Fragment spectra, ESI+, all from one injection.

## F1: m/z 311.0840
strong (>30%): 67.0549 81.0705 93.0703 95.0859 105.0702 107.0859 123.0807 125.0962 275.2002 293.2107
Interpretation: Best ion formula, uncertain: C12H15N4O4S+. This scan alone may not settle the call. Estimated probability 0.55. tR 281 s.
Annotated peaks: 67.0549 = C5H7+ | 81.0705 = C6H9+ | 93.0703 = C7H9+ | 95.0859 = C7H11+ | 105.0702 = C8H9+ | 107.0859 = C8H11+ | 123.0807 = C8H11O+ loss of C4H4N4O3S | 125.0962 = C8H13O+ loss of C4H2N4O3S

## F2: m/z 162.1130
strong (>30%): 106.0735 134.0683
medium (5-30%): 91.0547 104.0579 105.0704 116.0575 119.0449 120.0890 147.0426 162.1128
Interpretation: The ion is C7H16NO3+. This scan alone may not settle the call. Much of the strong signal is not assigned to this ion. tR 281 s.

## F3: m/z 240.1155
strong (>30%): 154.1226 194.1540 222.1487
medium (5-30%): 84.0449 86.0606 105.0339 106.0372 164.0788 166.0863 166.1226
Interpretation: Fragments with one fitting formula: 86.0606 C4H8NO+, 84.0449 C4H6NO+. No confident formula. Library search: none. tR 281 s.

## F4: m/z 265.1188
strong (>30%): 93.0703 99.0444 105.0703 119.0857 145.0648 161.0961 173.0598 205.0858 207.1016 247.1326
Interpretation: Best ion formula, uncertain: C13H17N2O4+. Estimated probability 0.60. tR 281 s.
Annotated peaks: 93.0703 = C7H9+ loss of C6H8N2O4 | 99.0444 = C5H7O2+ loss of C8H10N2O2 | 105.0703 = C8H9+ loss of C5H8N2O4 | 119.0857 = C9H11+ loss of C4H6N2O4 | 145.0648 = C10H9O+ loss of C3H8N2O3 | 161.0961 = C11H13O+ loss of C2H4N2O3 | 173.0598 = C11H9O2+ loss of C2H8N2O2 | 205.0858 = C12H13O3+ loss of CH4N2O | 207.1016 = C12H15O3+ loss of CH2N2O

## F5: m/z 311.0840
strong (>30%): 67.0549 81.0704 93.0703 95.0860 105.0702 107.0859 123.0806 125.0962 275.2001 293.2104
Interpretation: Best ion formula, uncertain: C12H15N4O4S+. This scan alone may not settle the call. Estimated probability 0.62. tR 281 s.
Annotated peaks: 67.0549 = C5H7+ | 81.0704 = C6H9+ | 93.0703 = C7H9+ | 95.0860 = C7H11+ | 105.0702 = C8H9+ | 107.0859 = C8H11+ | 123.0806 = C8H11O+ loss of C4H4N4O3S | 125.0962 = C8H13O+ loss of C4H2N4O3S

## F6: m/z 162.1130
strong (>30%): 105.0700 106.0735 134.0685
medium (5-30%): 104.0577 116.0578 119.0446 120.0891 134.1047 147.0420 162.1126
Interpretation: The ion is C7H16NO3+. This scan alone may not settle the call. Much of the strong signal is not assigned to this ion. tR 282 s.

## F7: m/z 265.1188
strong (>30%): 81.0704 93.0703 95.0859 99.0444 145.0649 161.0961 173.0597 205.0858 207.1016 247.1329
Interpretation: Best ion formula, uncertain: C13H17N2O4+. Estimated probability 0.60. tR 282 s.
Annotated peaks: 81.0704 = C6H9+ loss of C7H8N2O4 | 93.0703 = C7H9+ loss of C6H8N2O4 | 95.0859 = C7H11+ loss of C6H6N2O4 | 99.0444 = C5H7O2+ loss of C8H10N2O2 | 145.0649 = C10H9O+ loss of C3H8N2O3 | 161.0961 = C11H13O+ loss of C2H4N2O3 | 173.0597 = C11H9O2+ loss of C2H8N2O2 | 205.0858 = C12H13O3+ loss of CH4N2O | 207.1016 = C12H15O3+ loss of CH2N2O

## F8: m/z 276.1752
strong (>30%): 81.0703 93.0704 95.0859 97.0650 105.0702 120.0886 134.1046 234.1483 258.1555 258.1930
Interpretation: Best ion formula, uncertain: C20H22N+. This scan alone may not settle the call. tR 282 s.

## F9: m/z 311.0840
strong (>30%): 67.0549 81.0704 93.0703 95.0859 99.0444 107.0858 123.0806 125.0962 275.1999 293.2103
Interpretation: Best ion formula, uncertain: C12H15N4O4S+. This scan alone may not settle the call. Estimated probability 0.65. tR 282 s.
Annotated peaks: 67.0549 = C5H7+ | 81.0704 = C6H9+ | 93.0703 = C7H9+ | 95.0859 = C7H11+ | 99.0444 = C5H7O2+ | 107.0858 = C8H11+ | 123.0806 = C8H11O+ loss of C4H4N4O3S | 125.0962 = C8H13O+ loss of C4H2N4O3S

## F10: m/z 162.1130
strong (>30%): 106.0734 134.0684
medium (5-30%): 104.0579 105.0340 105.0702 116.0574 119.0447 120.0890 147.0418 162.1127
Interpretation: The ion is C7H16NO3+. This scan alone may not settle the call. Much of the strong signal is not assigned to this ion. tR 282 s.

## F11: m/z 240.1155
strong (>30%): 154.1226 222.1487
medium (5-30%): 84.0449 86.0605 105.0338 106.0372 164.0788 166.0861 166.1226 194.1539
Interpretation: Fragments with one fitting formula: 86.0605 C4H8NO+, 84.0449 C4H6NO+. No confident formula. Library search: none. tR 282 s.

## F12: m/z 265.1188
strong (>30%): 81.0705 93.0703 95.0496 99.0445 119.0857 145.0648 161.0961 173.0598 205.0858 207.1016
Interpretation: Best ion formula, uncertain: C13H17N2O4+. Estimated probability 0.60. tR 282 s.
Annotated peaks: 81.0705 = C6H9+ loss of C7H8N2O4 | 93.0703 = C7H9+ loss of C6H8N2O4 | 95.0496 = C6H7O+ loss of C7H10N2O3 | 99.0445 = C5H7O2+ loss of C8H10N2O2 | 119.0857 = C9H11+ loss of C4H6N2O4 | 145.0648 = C10H9O+ loss of C3H8N2O3 | 161.0961 = C11H13O+ loss of C2H4N2O3 | 173.0598 = C11H9O2+ loss of C2H8N2O2 | 205.0858 = C12H13O3+ loss of CH4N2O | 207.1016 = C12H15O3+ loss of CH2N2O

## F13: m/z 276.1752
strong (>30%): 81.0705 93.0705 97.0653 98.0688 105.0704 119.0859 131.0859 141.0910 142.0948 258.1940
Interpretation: Best ion formula, uncertain: C20H22N+. This scan alone may not settle the call. tR 282 s.

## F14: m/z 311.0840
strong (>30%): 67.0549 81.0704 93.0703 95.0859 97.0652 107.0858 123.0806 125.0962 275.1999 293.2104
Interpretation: [M+H]+ of C12H14N4O4S; a weak lead is Sulfadimethoxine, COc1cc(NS(=O)(=O)c2ccc(N)cc2)nc(OC)n1 or something close to it. This scan alone may not settle the call. Estimated probability 0.59. tR 283 s.
Annotated peaks: 67.0549 = C5H7+ | 81.0704 = C6H9+ | 93.0703 = C7H9+ | 95.0859 = C7H11+ | 97.0652 = C6H9O+ | 107.0858 = C8H11+ | 123.0806 = C8H11O+ loss of C4H4N4O3S | 125.0962 = C8H13O+ loss of C4H2N4O3S
Possible structures for C12H14N4O4S [M+H]+ (probability): Sulfadimethoxine, COc1cc(NS(=O)(=O)c2ccc(N)cc2)nc(OC)n1: 0.20 | Sulfadoxine, COc1ncnc(NS(=O)(=O)c2ccc(N)cc2)c1OC: 0.06 | not listed: 0.74

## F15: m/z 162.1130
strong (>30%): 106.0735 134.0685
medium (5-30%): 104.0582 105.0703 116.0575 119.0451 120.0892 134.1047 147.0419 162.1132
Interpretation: The ion is C7H16NO3+. This scan alone may not settle the call. Much of the strong signal is not assigned to this ion. tR 283 s.

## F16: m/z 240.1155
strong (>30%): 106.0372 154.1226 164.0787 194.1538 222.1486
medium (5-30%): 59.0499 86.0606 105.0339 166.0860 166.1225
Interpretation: Fragments with one fitting formula: 86.0606 C4H8NO+, 59.0499 C3H7O+. No confident formula. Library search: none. tR 283 s.

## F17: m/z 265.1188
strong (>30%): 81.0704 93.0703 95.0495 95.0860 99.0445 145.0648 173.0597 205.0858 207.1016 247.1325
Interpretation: Likely Phenylacetylglutamine, NC(=O)CCC(NC(=O)Cc1ccccc1)C(=O)O (C13H16N2O4, [M+H]+). Likely class: Carboxylic acids and derivatives. This scan alone may not settle the call. Estimated probability 0.73. tR 283 s.
Annotated peaks: 81.0704 = C6H9+ loss of C7H8N2O4 | 93.0703 = C7H9+ (*Cc1ccccc1) | 95.0495 = C6H7O+ loss of C7H10N2O3 | 95.0860 = C7H11+ loss of C6H6N2O4 | 99.0445 = C5H7O2+ loss of C8H10N2O2 | 145.0648 = C10H9O+ loss of C3H8N2O3 | 173.0597 = C11H9O2+ loss of C2H8N2O2 | 205.0858 = C12H13O3+ loss of CH4N2O | 207.1016 = C12H15O3+ loss of CH2N2O
Possible structures for C13H16N2O4 [M+H]+ (probability): Phenylacetylglutamine, NC(=O)CCC(NC(=O)Cc1ccccc1)C(=O)O: 0.73 | not listed: 0.27

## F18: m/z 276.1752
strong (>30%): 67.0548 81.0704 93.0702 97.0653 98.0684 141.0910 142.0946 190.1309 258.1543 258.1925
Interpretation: Best ion formula, uncertain: C20H22N+. This scan alone may not settle the call. tR 283 s.

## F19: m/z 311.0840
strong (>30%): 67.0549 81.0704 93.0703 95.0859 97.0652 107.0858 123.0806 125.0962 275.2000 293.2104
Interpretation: [M+H]+ of C12H14N4O4S; a weak lead is Sulfadimethoxine, COc1cc(NS(=O)(=O)c2ccc(N)cc2)nc(OC)n1 or something close to it. This scan alone may not settle the call. Estimated probability 0.61. tR 283 s.
Annotated peaks: 67.0549 = C5H7+ | 81.0704 = C6H9+ | 93.0703 = C7H9+ | 95.0859 = C7H11+ | 97.0652 = C6H9O+ | 107.0858 = C8H11+ | 123.0806 = C8H11O+ loss of C4H4N4O3S | 125.0962 = C8H13O+ loss of C4H2N4O3S
Possible structures for C12H14N4O4S [M+H]+ (probability): Sulfadimethoxine, COc1cc(NS(=O)(=O)c2ccc(N)cc2)nc(OC)n1: 0.24 | Sulfadoxine, COc1ncnc(NS(=O)(=O)c2ccc(N)cc2)c1OC: 0.07 | sulphamoprine, COc1cc(OC)nc(NS(=O)(=O)c2ccc(N)cc2)n1: 0.03 | not listed: 0.66

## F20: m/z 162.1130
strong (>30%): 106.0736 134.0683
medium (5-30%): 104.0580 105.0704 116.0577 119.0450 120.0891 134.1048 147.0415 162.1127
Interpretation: The ion is C7H16NO3+. This scan alone may not settle the call. Much of the strong signal is not assigned to this ion. tR 283 s.

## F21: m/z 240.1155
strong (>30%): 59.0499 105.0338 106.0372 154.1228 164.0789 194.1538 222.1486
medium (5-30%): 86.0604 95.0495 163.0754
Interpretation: Fragments with one fitting formula: 86.0604 C4H8NO+, 59.0499 C3H7O+. No confident formula. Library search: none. tR 284 s.

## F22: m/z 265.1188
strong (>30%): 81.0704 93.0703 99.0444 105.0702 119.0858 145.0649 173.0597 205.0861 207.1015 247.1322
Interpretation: Best ion formula, uncertain: C13H17N2O4+. Estimated probability 0.60. tR 284 s.
Annotated peaks: 81.0704 = C6H9+ loss of C7H8N2O4 | 93.0703 = C7H9+ loss of C6H8N2O4 | 99.0444 = C5H7O2+ loss of C8H10N2O2 | 105.0702 = C8H9+ loss of C5H8N2O4 | 119.0858 = C9H11+ loss of C4H6N2O4 | 145.0649 = C10H9O+ loss of C3H8N2O3 | 173.0597 = C11H9O2+ loss of C2H8N2O2 | 205.0861 = C12H13O3+ loss of CH4N2O | 207.1015 = C12H15O3+ loss of CH2N2O

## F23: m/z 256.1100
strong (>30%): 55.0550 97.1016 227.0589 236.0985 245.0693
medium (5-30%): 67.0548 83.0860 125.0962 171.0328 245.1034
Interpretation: Best ion formula, uncertain: C13H19ClNO2+. This scan alone may not settle the call. Much of the strong signal is not assigned to this ion. tR 284 s.

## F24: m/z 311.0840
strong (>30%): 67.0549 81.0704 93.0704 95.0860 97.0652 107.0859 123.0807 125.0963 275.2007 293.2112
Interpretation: Best ion formula, uncertain: C12H15N4O4S+. This scan alone may not settle the call. Estimated probability 0.53. tR 284 s.
Annotated peaks: 67.0549 = C5H7+ | 81.0704 = C6H9+ | 93.0704 = C7H9+ | 95.0860 = C7H11+ | 97.0652 = C6H9O+ | 107.0859 = C8H11+ | 123.0807 = C8H11O+ loss of C4H4N4O3S | 125.0963 = C8H13O+ loss of C4H2N4O3S
Possible structures for C12H14N4O4S [M+H]+ (probability): Sulfadimethoxine, COc1cc(NS(=O)(=O)c2ccc(N)cc2)nc(OC)n1: 0.17 | Sulfadoxine, COc1ncnc(NS(=O)(=O)c2ccc(N)cc2)c1OC: 0.05 | not listed: 0.78

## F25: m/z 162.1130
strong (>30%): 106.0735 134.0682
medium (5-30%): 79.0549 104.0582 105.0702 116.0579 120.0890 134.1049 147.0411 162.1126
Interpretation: The ion is C7H16NO3+. This scan alone may not settle the call. Much of the strong signal is not assigned to this ion. tR 284 s.

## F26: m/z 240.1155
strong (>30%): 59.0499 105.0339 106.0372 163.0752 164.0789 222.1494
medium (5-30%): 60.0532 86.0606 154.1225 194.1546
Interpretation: Fragments with one fitting formula: 86.0606 C4H8NO+, 59.0499 C3H7O+. No confident formula. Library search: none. tR 284 s.

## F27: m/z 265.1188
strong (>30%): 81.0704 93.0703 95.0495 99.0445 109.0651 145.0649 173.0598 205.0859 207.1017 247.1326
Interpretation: Best ion formula, uncertain: C13H17N2O4+. Estimated probability 0.60. tR 284 s.
Annotated peaks: 81.0704 = C6H9+ loss of C7H8N2O4 | 93.0703 = C7H9+ loss of C6H8N2O4 | 95.0495 = C6H7O+ loss of C7H10N2O3 | 99.0445 = C5H7O2+ loss of C8H10N2O2 | 109.0651 = C7H9O+ loss of C6H8N2O3 | 145.0649 = C10H9O+ loss of C3H8N2O3 | 173.0598 = C11H9O2+ loss of C2H8N2O2 | 205.0859 = C12H13O3+ loss of CH4N2O | 207.1017 = C12H15O3+ loss of CH2N2O

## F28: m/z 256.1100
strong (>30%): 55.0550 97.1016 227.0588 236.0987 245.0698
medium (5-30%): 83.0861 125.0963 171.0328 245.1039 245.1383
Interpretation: Best ion formula, uncertain: C13H19ClNO2+. This scan alone may not settle the call. Much of the strong signal is not assigned to this ion. tR 284 s.

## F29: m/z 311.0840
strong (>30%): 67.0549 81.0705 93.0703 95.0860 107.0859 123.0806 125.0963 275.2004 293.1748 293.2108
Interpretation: Best ion formula, uncertain: C12H15N4O4S+. This scan alone may not settle the call. Estimated probability 0.53. tR 285 s.
Annotated peaks: 67.0549 = C5H7+ | 81.0705 = C6H9+ | 93.0703 = C7H9+ | 95.0860 = C7H11+ | 107.0859 = C8H11+ | 123.0806 = C8H11O+ loss of C4H4N4O3S | 125.0963 = C8H13O+ loss of C4H2N4O3S
Possible structures for C12H14N4O4S [M+H]+ (probability): Sulfadimethoxine, COc1cc(NS(=O)(=O)c2ccc(N)cc2)nc(OC)n1: 0.17 | Sulfadoxine, COc1ncnc(NS(=O)(=O)c2ccc(N)cc2)c1OC: 0.05 | not listed: 0.78

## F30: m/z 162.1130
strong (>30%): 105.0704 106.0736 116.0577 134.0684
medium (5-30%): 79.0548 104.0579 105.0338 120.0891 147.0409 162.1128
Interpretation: The ion is C7H16NO3+. This scan alone may not settle the call. Much of the strong signal is not assigned to this ion. tR 285 s.

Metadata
Source given for the study: chemicals
Mass spectrometer: Q Exactive Plus
Run details: material: phenylacetyl L-glutamine; time: 45 min; setting: Metal surface; dose: 1 uM
Title: Swabbing Project Massive Documents data
MassIVE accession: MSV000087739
